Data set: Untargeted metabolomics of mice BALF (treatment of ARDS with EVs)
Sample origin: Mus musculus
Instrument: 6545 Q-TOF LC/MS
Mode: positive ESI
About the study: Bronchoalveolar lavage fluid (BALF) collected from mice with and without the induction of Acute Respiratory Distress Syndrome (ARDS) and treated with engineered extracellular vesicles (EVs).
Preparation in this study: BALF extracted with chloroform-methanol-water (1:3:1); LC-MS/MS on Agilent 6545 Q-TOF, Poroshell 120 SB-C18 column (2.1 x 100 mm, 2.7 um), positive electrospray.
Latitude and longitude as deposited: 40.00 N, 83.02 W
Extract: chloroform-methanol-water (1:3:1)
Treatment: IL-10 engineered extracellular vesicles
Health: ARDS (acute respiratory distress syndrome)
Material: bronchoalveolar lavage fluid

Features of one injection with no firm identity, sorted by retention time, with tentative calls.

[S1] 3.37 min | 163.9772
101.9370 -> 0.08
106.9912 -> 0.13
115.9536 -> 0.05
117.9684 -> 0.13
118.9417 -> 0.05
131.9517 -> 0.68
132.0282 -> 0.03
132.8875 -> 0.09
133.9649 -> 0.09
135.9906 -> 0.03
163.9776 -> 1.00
Reads as inorganic or metal-containing ion. This scan alone may not settle the call.

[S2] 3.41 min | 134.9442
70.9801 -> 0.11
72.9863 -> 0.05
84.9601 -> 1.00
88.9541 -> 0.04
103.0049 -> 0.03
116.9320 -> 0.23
Reads as inorganic or metal-containing ion.

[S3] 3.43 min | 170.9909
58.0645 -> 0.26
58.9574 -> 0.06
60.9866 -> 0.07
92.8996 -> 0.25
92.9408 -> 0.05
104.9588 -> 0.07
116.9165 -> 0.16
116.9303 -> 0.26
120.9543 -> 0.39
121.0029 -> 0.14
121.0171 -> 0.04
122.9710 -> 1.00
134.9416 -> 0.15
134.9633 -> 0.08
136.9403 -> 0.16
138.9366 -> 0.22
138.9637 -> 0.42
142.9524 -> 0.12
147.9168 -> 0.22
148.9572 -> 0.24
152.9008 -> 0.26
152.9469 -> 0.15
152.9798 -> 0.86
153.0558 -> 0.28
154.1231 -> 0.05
Reads as inorganic or metal-containing ion.

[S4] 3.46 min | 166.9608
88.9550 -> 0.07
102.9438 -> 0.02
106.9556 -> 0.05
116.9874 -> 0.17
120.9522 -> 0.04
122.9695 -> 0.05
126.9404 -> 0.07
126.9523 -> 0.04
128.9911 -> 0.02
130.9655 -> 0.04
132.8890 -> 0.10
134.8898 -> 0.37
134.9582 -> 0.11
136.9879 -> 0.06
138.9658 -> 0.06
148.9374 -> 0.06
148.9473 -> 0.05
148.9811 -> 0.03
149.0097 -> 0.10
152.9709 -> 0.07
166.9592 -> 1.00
Reads as inorganic or metal-containing ion.

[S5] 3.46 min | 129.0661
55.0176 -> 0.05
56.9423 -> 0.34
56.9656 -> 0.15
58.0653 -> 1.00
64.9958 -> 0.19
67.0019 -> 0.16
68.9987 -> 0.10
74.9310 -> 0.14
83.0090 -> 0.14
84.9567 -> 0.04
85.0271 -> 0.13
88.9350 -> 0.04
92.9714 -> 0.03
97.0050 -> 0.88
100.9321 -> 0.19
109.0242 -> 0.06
C5H9N2O2+; most likely C5H8N2O2 as [M+H]+. No structure assigned. Much of the strong signal is not assigned to this ion.

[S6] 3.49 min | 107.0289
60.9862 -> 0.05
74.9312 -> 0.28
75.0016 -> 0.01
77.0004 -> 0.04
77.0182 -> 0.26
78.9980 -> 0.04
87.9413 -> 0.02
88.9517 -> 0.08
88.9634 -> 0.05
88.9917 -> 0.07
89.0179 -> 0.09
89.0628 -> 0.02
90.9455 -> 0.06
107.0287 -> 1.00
Precursor loses H2O to 89.0179, C2H4 to 78.9980, CH2O to 77.0182, C2H6O to 60.9862.

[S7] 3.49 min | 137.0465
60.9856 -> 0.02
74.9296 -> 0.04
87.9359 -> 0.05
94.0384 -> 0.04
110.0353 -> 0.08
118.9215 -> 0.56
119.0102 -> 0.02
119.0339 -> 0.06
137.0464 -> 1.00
Best ion formula, uncertain: C5H5N4O+. This spectrum alone may not be enough to confirm it.

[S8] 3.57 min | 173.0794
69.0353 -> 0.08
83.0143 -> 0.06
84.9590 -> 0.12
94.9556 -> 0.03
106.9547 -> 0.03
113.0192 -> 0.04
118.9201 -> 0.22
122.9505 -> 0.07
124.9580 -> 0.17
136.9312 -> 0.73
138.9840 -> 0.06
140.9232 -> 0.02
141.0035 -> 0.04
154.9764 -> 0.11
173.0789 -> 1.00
Reads as inorganic or metal-containing ion. This scan alone may not settle the call.

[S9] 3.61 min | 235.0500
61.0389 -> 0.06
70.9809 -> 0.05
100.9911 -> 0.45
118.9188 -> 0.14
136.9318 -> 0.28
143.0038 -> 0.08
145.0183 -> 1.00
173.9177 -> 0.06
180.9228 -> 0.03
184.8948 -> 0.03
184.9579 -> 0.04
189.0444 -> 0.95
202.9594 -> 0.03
Probably not a sample metabolite as such: calcium adduct ion, CaC7H15O6+.

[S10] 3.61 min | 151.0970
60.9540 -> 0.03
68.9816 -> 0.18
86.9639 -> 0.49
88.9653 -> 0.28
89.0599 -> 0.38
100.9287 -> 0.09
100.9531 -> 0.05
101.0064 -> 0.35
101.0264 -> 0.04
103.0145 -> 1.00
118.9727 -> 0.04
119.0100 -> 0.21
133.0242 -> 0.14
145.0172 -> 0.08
Ion formula C6H15O4+; adduct and structure open. This scan alone may not settle the call. Much of the strong signal is not assigned to this ion.

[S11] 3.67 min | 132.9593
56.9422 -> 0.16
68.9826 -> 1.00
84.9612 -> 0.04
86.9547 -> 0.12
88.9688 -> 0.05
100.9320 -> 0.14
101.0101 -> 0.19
Reads as inorganic or metal-containing ion.

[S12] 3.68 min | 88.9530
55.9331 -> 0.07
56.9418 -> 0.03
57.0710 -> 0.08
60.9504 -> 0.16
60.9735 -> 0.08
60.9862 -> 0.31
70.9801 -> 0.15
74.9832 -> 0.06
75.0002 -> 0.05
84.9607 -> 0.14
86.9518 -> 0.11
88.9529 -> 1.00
Reads as inorganic or metal-containing ion.

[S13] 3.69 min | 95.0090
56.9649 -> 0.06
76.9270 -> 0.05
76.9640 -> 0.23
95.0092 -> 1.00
Reads as inorganic or metal-containing ion.

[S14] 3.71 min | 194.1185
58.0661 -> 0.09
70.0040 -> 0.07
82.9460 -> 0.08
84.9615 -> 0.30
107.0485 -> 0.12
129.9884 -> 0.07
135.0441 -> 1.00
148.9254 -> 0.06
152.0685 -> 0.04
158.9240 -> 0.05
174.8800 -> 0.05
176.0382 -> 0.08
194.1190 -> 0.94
Ion formula C11H16NO2+; adduct and structure open. This scan alone may not settle the call.
Peak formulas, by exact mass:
m/z 194.1190 precursor
m/z 135.0441 C8H7O2+ (C3H9N lost)
m/z 58.0661 C3H8N+

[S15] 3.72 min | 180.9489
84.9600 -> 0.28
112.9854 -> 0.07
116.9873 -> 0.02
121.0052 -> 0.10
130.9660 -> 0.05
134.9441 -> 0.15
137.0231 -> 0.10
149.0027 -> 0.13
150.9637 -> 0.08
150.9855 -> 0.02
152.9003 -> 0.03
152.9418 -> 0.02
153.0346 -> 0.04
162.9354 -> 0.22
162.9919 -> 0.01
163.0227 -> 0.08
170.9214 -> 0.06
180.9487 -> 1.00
Reads as inorganic or metal-containing ion.
